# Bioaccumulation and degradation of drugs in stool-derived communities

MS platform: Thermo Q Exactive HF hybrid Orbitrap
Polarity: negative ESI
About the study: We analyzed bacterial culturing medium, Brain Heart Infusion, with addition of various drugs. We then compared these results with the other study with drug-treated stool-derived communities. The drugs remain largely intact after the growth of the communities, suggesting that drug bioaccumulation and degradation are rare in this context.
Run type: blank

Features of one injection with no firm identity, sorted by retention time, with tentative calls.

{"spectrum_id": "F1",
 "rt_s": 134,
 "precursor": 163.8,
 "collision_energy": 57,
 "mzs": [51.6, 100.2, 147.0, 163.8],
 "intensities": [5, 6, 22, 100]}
Likely inorganic or metal-containing ion. A better scan would help confirm this. (p = 0.77) The spectrum may be mixed.

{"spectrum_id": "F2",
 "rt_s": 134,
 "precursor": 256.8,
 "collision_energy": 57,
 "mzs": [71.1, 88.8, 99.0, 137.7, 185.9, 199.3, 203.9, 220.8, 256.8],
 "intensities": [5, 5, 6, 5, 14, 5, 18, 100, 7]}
Likely inorganic or metal-containing ion. A better scan would help confirm this. (p = 0.78)

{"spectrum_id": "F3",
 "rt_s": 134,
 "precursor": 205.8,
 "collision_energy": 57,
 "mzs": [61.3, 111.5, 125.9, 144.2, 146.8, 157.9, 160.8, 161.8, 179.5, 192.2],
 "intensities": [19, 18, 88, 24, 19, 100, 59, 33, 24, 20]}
Likely inorganic or metal-containing ion. A better scan would help confirm this. (p = 0.78)

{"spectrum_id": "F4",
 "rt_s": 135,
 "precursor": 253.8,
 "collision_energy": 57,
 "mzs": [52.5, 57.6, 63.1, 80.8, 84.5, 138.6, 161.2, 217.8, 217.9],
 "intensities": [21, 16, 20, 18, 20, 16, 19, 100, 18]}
Likely inorganic or metal-containing ion. A better scan would help confirm this. (p = 0.78)

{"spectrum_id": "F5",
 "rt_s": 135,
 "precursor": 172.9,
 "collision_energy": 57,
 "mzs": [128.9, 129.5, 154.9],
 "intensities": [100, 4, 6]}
Likely inorganic or metal-containing ion. A better scan would help confirm this. (p = 0.78)

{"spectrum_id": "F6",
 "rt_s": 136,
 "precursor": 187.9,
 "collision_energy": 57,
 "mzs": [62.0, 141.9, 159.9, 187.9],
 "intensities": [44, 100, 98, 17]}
Likely inorganic or metal-containing ion. A better scan would help confirm this. (p = 0.78)

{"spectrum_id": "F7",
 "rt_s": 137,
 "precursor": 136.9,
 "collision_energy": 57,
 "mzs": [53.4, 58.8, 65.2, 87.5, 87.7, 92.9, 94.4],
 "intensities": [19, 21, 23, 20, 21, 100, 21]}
Likely inorganic or metal-containing ion. A better scan would help confirm this. (p = 0.76)

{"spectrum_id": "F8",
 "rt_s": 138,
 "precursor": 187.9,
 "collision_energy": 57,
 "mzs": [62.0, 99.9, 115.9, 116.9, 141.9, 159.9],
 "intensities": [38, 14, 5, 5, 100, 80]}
Likely inorganic or metal-containing ion. A better scan would help confirm this. (p = 0.78) The spectrum may be mixed.

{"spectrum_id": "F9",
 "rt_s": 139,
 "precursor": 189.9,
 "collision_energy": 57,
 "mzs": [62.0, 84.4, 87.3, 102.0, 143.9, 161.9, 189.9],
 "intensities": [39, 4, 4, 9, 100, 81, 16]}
Likely inorganic or metal-containing ion. A better scan would help confirm this. (p = 0.78)

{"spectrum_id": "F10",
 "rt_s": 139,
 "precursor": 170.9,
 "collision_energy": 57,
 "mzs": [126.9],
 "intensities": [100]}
Likely inorganic or metal-containing ion. A better scan would help confirm this. (p = 0.78)

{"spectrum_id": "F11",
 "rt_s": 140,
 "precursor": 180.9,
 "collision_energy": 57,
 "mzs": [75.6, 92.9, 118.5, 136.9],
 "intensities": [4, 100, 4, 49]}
Likely inorganic or metal-containing ion. A better scan would help confirm this. (p = 0.77)

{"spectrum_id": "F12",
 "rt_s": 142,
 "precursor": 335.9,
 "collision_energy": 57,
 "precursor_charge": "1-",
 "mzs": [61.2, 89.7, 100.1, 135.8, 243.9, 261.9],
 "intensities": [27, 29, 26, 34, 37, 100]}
Likely inorganic or metal-containing ion. A better scan would help confirm this. (p = 0.78)

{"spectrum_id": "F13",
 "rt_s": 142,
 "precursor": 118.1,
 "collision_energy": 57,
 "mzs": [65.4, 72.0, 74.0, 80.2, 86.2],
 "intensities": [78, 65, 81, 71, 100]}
Ion formula C4H8NO3-; adduct and structure open. A better scan would help confirm this.

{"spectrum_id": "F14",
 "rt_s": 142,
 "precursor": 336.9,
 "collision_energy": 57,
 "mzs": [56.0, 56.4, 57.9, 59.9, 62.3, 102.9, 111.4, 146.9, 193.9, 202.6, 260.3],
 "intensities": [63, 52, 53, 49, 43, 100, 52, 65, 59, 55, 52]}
Likely inorganic or metal-containing ion. A better scan would help confirm this. (p = 0.78)

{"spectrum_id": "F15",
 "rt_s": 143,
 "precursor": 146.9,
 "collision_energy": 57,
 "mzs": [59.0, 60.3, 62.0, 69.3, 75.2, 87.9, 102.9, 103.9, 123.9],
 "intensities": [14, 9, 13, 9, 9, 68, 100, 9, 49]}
Reads as iron adduct ion (FeC2H3O4-). A better scan would help confirm this. (p = 0.94)
